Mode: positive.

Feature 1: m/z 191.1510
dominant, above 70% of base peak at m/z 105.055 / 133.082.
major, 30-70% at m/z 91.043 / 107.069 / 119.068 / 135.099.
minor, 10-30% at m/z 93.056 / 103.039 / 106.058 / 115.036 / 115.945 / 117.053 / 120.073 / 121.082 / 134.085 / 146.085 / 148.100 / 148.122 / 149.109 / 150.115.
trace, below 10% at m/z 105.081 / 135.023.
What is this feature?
No confident match or formula. Retention time: 2.2 min.

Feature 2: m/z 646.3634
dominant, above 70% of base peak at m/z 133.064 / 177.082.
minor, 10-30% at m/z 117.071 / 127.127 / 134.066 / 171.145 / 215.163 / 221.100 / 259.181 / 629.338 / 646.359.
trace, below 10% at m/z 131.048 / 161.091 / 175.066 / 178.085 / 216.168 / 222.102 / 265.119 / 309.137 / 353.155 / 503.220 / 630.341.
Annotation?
Precursor loses NH3 to 629.338. Fragments with one fitting formula: 161.091 C6H13N2O3+. Retention time: 2.2 min.

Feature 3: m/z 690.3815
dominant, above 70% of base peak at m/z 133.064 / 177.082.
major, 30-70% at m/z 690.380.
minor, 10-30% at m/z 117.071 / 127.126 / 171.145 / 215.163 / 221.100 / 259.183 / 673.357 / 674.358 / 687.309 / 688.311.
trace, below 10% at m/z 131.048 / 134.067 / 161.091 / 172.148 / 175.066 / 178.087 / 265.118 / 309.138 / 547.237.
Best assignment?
Precursor loses NH3 to 673.357. Fragments with one fitting formula: 161.091 C6H13N2O3+. Retention time: 2.2 min.

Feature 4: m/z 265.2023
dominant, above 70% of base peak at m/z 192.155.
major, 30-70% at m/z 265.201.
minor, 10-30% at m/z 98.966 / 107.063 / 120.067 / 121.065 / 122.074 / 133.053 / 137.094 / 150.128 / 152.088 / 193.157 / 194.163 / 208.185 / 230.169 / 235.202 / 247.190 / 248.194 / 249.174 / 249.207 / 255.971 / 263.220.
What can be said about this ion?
Fragments with one fitting formula: 150.128 C10H16N+. Retention time: 2.0 min.

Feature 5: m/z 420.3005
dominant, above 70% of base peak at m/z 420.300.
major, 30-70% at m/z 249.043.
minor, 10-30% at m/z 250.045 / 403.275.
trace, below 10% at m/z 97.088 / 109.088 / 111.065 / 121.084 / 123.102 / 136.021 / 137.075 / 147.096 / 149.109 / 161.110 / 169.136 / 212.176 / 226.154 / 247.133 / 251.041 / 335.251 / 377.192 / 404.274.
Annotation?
Precursor loses NH3 to 403.275. Fragments with one fitting formula: 111.065 C4H7N4+. Retention time: 2.1 min.

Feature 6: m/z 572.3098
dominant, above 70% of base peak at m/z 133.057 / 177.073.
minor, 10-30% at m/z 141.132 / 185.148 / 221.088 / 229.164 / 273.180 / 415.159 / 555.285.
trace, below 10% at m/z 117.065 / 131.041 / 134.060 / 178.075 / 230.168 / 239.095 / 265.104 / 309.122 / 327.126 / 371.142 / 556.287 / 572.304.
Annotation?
Precursor loses NH3 to 555.285. Fragments with one fitting formula: 117.065 C4H9N2O2+. Retention time: 2.3 min.

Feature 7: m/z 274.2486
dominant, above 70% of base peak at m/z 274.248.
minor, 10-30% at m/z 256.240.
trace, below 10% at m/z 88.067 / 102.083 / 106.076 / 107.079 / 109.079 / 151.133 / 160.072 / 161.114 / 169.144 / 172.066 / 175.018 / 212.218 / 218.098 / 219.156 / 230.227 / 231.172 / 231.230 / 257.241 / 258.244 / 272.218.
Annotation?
Precursor loses H2O to 256.240. Candidate ion formulas, none certain: C14H32N3O2+ 0.27. Retention time: 2.0 min.

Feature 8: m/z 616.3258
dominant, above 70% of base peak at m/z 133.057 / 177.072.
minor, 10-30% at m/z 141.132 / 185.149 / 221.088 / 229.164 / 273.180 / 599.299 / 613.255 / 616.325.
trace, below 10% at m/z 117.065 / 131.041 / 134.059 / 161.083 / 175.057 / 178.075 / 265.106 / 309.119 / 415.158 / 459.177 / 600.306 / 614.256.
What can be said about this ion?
Precursor loses NH3 to 599.299. Fragments with one fitting formula: 117.065 C4H9N2O2+. Retention time: 2.3 min.

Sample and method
Mass spectrometer: maXis
This injection: run type: blank; method: organic extract, maXis
Dataset: Human dataset
MassIVE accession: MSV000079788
